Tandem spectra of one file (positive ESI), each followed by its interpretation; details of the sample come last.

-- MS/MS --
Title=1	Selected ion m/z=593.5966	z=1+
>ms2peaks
310.3099 ... 100 (C20H40NO+)
327.3363 ... 48 (C20H43N2O+)
309.3260 ... 29 (C20H41N2+)
-> Likely CCCCCCCCCCCCCCCCCC(=O)NCCNC(=O)CCCCCCCCCCCCCCCCC or a close isomer (C38H76N2O2, [M+H]+). Class: Fatty Acyls. Estimated probability 0.75. Elutes at 1453 s.
Candidates for C38H76N2O2 [M+H]+, with the chance of each: CCCCCCCCCCCCCCCCCC(=O)NCCNC(=O)CCCCCCCCCCCCCCCCC (0.75) | something else (0.25)

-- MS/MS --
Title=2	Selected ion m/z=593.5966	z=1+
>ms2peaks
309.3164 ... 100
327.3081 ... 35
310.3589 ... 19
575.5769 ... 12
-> Ion formula C38H77N2O2+; adduct and structure open. A better scan would help confirm this. Elutes at 1454 s.

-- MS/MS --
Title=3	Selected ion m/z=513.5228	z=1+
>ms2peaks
93.0541 ... 100 (C3H9O3+)
97.1006 ... 37 (C7H13+)
111.1164 ... 18 (C8H15+)
125.1315 ... 8 (C9H17+)
99.1160 ... 5 (C7H15+)
405.7745 ... 4
341.1255 ... 4
234.0889 ... 4
402.1449 ... 4
283.1696 ... 4
192.1673 ... 3
372.2220 ... 3
312.0725 ... 3
456.9115 ... 3
97.9059 ... 3
-> Tentatively the lipid MG O-30:0 (C33H68O3, [M+H]+). Estimated probability 0.59. Elutes at 1458 s.

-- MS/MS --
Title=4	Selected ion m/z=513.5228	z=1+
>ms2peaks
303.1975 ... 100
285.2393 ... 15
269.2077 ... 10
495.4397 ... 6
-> Ion formula C33H69O3+; adduct and structure open. A better scan would help confirm this. Much of the strong signal is not assigned to this ion. Elutes at 1458 s.

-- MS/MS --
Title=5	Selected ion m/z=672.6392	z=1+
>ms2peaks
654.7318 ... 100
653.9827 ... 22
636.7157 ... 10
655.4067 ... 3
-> Ion formula C41H84NO5+; adduct and structure open. The selected precursor is its M+2 isotope peak. Elutes at 1459 s.

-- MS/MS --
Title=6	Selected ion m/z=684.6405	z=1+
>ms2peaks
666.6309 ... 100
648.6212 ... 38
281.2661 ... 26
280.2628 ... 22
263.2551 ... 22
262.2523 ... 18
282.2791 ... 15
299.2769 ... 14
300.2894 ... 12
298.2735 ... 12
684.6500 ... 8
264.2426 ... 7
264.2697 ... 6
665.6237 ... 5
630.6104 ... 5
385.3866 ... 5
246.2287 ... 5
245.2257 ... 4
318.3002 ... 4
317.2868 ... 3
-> Candidate ion formulas, none certain: C42H87NO3P+ (score 0.11, explains 62%). Neutral losses: H2O to 666.6309, 2 H2O to 648.6212. Elutes at 1459 s.

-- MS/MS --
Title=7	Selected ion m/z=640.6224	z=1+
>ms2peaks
622.6117 ... 100 (C40H80NO3+)
300.2889 ... 58 (C18H38NO2+)
282.2785 ... 57 (C18H36NO+)
264.2679 ... 36 (C18H34N+)
318.2993 ... 24 (C18H40NO3+)
604.6021 ... 21 (C40H78NO2+)
340.3565 ... 17 (C22H46NO+)
265.2518 ... 12 (C18H33O+)
252.2685 ... 4 (C17H34N+)
-> Probably Cer 40:0;O3, C40H81NO4, as [M+H]+. Estimated probability 0.77. Elutes at 1460 s.

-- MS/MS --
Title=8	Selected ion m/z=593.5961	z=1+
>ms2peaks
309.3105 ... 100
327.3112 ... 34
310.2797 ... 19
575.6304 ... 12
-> Ion formula C38H77N2O2+; adduct and structure open. A better scan would help confirm this. Much of the strong signal is not assigned to this ion. Elutes at 1463 s.

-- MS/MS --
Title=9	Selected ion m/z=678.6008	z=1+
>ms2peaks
276.2317 ... 100 (C18H30NO+)
294.2421 ... 53 (C18H32NO2+)
95.0487 ... 45 (C6H7O+)
277.2155 ... 42 (C18H29O2+)
167.1426 ... 39 (C11H19O+)
259.2044 ... 29 (C18H27O+)
660.5828 ... 26
642.5770 ... 19
282.2793 ... 18 (C18H36NO+)
94.0643 ... 14 (C6H8N+)
181.1594 ... 12
93.0694 ... 12 (C7H9+)
300.2882 ... 11 (C18H38NO2+)
624.5710 ... 11 (C42H74NO2+)
264.2671 ... 11 (C18H34N+)
476.4480 ... 10
460.4165 ... 10
384.3842 ... 9 (C24H50NO2+)
247.2032 ... 8
264.2304 ... 8
97.1001 ... 8 (C7H13+)
258.2222 ... 8
147.0794 ... 7 (C10H11O+)
312.2545 ... 6
265.2544 ... 6
91.0539 ... 6 (C7H7+)
95.0853 ... 6 (C7H11+)
96.0797 ... 5 (C6H10N+)
-> C42H80NO5+; most likely C42H79NO5 as [M+H]+. No structure assigned. Estimated probability 0.77. Elutes at 1463 s.

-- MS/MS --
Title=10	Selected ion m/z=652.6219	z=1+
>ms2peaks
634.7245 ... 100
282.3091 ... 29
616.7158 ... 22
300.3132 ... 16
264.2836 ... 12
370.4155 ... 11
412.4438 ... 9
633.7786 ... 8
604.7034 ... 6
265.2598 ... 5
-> Ion formula C41H82NO4+; adduct and structure open. A better scan would help confirm this. Much of the strong signal is not assigned to this ion. Elutes at 1465 s.

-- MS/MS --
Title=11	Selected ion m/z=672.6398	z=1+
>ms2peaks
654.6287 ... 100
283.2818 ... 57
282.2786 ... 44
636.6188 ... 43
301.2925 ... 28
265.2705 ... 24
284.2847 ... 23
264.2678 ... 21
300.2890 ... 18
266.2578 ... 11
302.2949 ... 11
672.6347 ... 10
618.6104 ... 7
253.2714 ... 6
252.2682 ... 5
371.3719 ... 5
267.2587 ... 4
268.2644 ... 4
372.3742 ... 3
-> Best ion formula, uncertain: C41H84NO5+. The selected precursor is its M+2 isotope peak. Elutes at 1469 s.

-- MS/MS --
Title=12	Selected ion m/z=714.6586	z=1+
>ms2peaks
282.2786 ... 100 (C18H36NO+)
696.6486 ... 62 (C43H86NO5+)
678.6379 ... 51 (C43H84NO4+)
264.2680 ... 45 (C18H34N+)
300.2892 ... 36 (C18H38NO2+)
660.6284 ... 26 (C43H82NO3+)
265.2520 ... 22 (C18H33O+)
252.2683 ... 17 (C17H34N+)
296.2941 ... 11 (C19H38NO+)
340.2838 ... 7 (C20H38NO3+)
95.0850 ... 7 (C7H11+)
318.2995 ... 6 (C18H40NO3+)
642.6177 ... 5 (C43H80NO2+)
278.2842 ... 5 (C19H36N+)
109.1009 ... 5 (C8H13+)
378.3727 ... 4 (C25H48NO+)
314.3049 ... 4
379.3564 ... 4
97.1006 ... 4
123.1166 ... 3
361.3455 ... 3
438.3932 ... 3
121.1010 ... 3
-> Tentatively the lipid Cer 43:0;O5 (C43H87NO6, [M+H]+). Estimated probability 0.59. Elutes at 1470 s.

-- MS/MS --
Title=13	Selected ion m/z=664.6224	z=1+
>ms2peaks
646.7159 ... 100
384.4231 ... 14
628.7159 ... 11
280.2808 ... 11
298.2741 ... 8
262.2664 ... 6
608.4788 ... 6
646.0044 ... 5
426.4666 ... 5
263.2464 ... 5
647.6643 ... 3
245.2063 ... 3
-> Ion formula C42H82NO4+; adduct and structure open. A better scan would help confirm this. Much of the strong signal is not assigned to this ion. Elutes at 1471 s.

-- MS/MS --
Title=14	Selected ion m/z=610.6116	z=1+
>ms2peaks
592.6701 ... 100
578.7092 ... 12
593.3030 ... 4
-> Ion formula C39H80NO3+; adduct and structure open. A better scan would help confirm this. Much of the strong signal is not assigned to this ion. Elutes at 1471 s.

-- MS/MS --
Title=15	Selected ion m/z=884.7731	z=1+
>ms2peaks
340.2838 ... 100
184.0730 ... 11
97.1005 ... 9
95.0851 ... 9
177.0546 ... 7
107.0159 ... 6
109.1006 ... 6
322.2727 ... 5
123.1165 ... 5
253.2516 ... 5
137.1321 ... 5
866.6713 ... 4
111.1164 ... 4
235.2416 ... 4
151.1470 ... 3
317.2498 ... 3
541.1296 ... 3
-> Small ions: 123.1165 C9H15+, 109.1006 C8H13+, 97.1005 C7H13+, 95.0851 C7H11+. Elutes at 1472 s.

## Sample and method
Source given for the study: soil microbial community
MS platform: LTQ Orbitrap Velos Pro
Study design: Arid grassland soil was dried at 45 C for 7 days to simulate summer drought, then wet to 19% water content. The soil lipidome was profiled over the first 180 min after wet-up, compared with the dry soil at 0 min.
Time: 10 min after wet-up
Material: arid grassland soil
Method: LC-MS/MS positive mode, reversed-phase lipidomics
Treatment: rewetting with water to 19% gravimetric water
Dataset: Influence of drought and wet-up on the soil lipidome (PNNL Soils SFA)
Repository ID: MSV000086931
